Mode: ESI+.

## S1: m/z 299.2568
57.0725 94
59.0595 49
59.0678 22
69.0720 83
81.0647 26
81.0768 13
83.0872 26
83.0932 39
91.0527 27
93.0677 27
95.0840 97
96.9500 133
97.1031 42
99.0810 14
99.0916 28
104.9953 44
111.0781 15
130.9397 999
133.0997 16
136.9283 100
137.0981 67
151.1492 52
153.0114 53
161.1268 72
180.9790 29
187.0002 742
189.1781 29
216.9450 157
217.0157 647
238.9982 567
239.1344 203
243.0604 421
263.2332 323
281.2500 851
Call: Tentative composition C18H35O3+. Much of the strong signal is not assigned to this ion. RT = 62 s

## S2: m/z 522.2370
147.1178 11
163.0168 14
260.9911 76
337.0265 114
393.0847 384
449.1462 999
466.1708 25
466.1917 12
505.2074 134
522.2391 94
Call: Tentative formulas, best first: C23H40NO10S+ (score 0.10, explains 80%). RT = 61 s

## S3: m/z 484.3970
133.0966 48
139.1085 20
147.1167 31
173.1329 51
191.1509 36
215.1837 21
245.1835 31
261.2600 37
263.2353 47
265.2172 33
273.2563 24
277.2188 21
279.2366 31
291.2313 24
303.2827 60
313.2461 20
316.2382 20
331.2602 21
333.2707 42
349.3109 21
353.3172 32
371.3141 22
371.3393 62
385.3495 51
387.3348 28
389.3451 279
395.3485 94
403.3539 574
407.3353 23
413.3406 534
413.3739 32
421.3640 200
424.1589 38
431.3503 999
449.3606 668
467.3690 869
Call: Tentative composition C28H54NO5+. (p = 0.69). RT = 65 s.
Peaks:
m/z 449.3606 C28H49O4+ (H2O + NH3 lost)
m/z 431.3503 C28H47O3+ (2 H2O + NH3 lost)
m/z 413.3406 C28H45O2+ (H9NO3 lost)
m/z 389.3451 C26H45O2+ (C2H9NO3 lost)
m/z 385.3495 C27H45O+ (CH9NO4 lost)
m/z 173.1329 C13H17+

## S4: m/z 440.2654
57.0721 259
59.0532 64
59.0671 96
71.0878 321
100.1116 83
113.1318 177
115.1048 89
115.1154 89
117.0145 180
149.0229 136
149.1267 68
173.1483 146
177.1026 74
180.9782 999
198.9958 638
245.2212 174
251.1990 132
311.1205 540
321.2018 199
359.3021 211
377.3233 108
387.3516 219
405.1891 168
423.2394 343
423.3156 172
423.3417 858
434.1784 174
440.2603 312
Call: Tentative composition C20H42NO7S+. RT = 63 s

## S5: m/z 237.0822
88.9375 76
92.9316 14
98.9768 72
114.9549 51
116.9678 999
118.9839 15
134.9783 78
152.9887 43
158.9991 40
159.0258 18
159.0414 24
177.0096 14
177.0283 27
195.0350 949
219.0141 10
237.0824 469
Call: Reads as calcium adduct ion (CaC8H21O3S+). (p = 0.93). RT = 61 s

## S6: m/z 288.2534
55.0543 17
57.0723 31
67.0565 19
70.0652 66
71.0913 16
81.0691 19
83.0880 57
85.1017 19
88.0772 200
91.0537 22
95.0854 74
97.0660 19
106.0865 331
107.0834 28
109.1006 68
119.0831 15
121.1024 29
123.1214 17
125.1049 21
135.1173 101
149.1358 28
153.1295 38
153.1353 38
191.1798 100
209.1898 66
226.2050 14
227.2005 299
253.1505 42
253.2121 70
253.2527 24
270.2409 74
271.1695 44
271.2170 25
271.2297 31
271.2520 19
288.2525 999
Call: [M+H]+ of C16H33NO3; probably Lauryl diethanolamide, CCCCCCCCCCCC(=O)N(CCO)CCO or a near isomer. Likely class: Fatty Acyls. (p = 0.85). RT = 59 s.
Possible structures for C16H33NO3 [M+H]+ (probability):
Lauryl diethanolamide, CCCCCCCCCCCC(=O)N(CCO)CCO, p=0.85
other, p=0.15
Peaks:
m/z 288.2525 precursor
m/z 227.2005 C14H27O2+ (C2H7NO lost)
m/z 209.1898 C14H25O+ (C2H9NO2 lost)
m/z 191.1798 C14H23+ (C2H11NO3 lost)
m/z 135.1173 C10H15+ (C6H19NO3 lost)
m/z 121.1024 C9H13+ (C7H21NO3 lost)
m/z 109.1006 C8H13+ (C8H21NO3 lost)
m/z 106.0865 C4H12NO2+ (C12H22O lost)
m/z 97.0660 C6H9O+ (C10H25NO2 lost)
m/z 95.0854 C7H11+ (C9H23NO3 lost)
m/z 91.0537 C7H7+ (C9H27NO3 lost)
m/z 85.1017 C6H13+
m/z 81.0691 C6H9+
m/z 70.0652 C4H8N+
m/z 55.0543 C4H7+

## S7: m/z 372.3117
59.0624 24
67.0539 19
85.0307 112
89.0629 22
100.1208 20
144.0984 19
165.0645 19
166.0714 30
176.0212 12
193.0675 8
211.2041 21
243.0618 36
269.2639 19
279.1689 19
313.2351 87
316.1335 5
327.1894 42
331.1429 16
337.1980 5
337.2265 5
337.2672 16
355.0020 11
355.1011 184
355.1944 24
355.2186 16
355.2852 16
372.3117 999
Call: Tentative composition C21H42NO4+. RT = 60 s

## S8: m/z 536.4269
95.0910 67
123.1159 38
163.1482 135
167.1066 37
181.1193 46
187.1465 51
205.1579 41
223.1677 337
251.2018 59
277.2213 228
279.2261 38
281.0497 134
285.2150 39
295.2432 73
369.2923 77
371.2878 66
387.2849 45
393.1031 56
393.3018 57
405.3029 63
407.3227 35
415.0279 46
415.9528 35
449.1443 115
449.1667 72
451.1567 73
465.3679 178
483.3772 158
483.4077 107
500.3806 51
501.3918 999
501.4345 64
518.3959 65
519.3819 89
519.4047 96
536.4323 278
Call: Tentative composition C32H58NO5+. A better scan would help confirm this. (p = 0.69). RT = 63 s.
Peaks:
m/z 536.4323 precursor
m/z 519.4047 C32H55O5+ (NH3 lost)
m/z 501.3918 C32H53O4+ (H2O + NH3 lost)
m/z 405.3029 C25H41O4+ (C7H17NO lost)
m/z 393.3018 C24H41O4+ (C8H17NO lost)
m/z 251.2018 C16H27O2+
m/z 205.1579 C14H21O+
m/z 163.1482 C12H19+

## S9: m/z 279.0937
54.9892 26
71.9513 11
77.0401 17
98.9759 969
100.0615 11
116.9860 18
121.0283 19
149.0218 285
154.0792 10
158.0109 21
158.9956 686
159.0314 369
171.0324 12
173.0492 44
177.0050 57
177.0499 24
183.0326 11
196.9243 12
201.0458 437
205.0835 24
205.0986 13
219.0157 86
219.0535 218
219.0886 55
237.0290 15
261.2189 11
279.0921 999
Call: The ion is C18H16OP+. Much of the strong signal is not assigned to this ion. RT = 59 s

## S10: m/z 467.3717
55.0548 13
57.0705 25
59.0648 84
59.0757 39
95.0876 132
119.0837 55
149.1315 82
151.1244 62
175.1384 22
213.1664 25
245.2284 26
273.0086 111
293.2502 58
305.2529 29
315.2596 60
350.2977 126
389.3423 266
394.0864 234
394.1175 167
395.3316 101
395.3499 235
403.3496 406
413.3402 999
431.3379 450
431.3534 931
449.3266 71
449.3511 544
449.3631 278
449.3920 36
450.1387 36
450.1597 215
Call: Tentative composition C28H51O5+. (p = 0.80). RT = 60 s.
Possible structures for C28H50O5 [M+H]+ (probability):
CC(C)C(C)CCC(C)C1CC(O)C2C3C(O)C(O)C4(O)CC(O)CCC4(C)C3CCC12C, p=0.15
CC(CCC(C)C(C)(O)CO)C1CCC2C3CC(O)C4(O)CC(O)CCC4(C)C3CCC12C, p=0.07
CC(C)C(C)CCC(C)C1CC(O)C2C3CC(O)C4(O)CC(O)CCC4(C)C3C(O)CC12C, p=0.06
CC(C)C(C)CCC(C)C1CCC2C3CC(O)C4(O)CC(O)CC(O)C4(C)C3C(O)CC12C, p=0.03
other, p=0.69
Peaks:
m/z 449.3631 C28H49O4+ (H2O lost)
m/z 431.3534 C28H47O3+ (2 H2O lost)
m/z 413.3402 C28H45O2+ (3 H2O lost)
m/z 395.3499 C25H47O3+ (C3H4O2 lost)
m/z 395.3316 C28H43O+ (H8O4 lost)
m/z 389.3423 C26H45O2+ (C2H6O3 lost)
m/z 350.2977 C26H38+•
m/z 293.2502 C19H33O2+ (C9H18O3 lost)

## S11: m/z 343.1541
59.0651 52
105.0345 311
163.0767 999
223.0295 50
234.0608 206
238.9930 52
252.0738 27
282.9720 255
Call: [M+H]+ of C20H22O5; best candidate, uncertain: Di(propylene glycol) dibenzoate, CC(COCC(C)OC(=O)c1ccccc1)OC(=O)c1ccccc1. A better scan would help confirm this. (p = 0.56). RT = 60 s.
Possible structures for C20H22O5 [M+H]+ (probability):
Di(propylene glycol) dibenzoate, CC(COCC(C)OC(=O)c1ccccc1)OC(=O)c1ccccc1, p=0.56
2-(2-benzoyloxypropoxy)propyl benzoate, CC(COC(=O)c1ccccc1)OCC(C)OC(=O)c1ccccc1, p=0.10
3-(3-benzoyloxypropoxy)propyl benzoate, O=C(OCCCOCCCOC(=O)c1ccccc1)c1ccccc1, p=0.09
2-(1-benzoyloxypropan-2-yloxy)propyl benzoate, CC(COC(=O)c1ccccc1)OC(C)COC(=O)c1ccccc1, p=0.08
other, p=0.17
Peaks:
m/z 163.0767 C10H11O2+ (C10H12O3 lost)
m/z 105.0345 C7H5O+

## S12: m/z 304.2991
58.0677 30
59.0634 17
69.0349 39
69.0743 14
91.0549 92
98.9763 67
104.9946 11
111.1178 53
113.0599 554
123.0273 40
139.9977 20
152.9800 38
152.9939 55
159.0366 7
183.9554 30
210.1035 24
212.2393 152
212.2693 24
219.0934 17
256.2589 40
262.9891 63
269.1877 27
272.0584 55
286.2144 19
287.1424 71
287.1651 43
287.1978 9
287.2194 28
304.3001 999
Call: Tentative composition C21H38N+. RT = 64 s

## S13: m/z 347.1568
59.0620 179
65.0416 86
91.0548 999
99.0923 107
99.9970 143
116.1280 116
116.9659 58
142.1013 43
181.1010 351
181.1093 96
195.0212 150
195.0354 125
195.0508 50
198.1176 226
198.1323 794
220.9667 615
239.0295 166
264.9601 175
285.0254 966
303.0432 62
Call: Low-mass fragments fit 99.0923 C5H11N2+, 91.0548 C7H7+. Commonly read as 91.0548 (benzyl or tropylium), though other structures fit. RT = 62 s

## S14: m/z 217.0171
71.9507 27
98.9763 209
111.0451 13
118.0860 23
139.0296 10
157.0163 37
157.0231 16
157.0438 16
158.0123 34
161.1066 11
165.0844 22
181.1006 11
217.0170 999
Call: Reads as iron adduct ion (FeC10H11NO+). (p = 0.55). RT = 59 s

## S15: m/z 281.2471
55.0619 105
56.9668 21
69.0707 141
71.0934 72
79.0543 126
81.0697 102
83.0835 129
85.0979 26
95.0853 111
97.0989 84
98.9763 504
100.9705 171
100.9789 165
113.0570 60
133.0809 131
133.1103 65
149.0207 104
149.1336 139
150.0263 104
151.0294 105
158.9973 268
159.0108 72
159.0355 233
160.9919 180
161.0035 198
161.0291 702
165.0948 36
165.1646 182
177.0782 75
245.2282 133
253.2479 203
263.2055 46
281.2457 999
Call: Tentative composition C18H33O2+. RT = 64 s

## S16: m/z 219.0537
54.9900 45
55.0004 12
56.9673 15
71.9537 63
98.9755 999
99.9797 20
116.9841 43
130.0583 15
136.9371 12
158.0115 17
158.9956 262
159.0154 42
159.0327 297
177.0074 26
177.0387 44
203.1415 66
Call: Reads as metal adduct ion. (p = 0.60). RT = 59 s

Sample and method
Source: Homo sapiens
Run details: material: fasted plasma; method: positive mode QTOF; clinical group: healthy control
Dataset: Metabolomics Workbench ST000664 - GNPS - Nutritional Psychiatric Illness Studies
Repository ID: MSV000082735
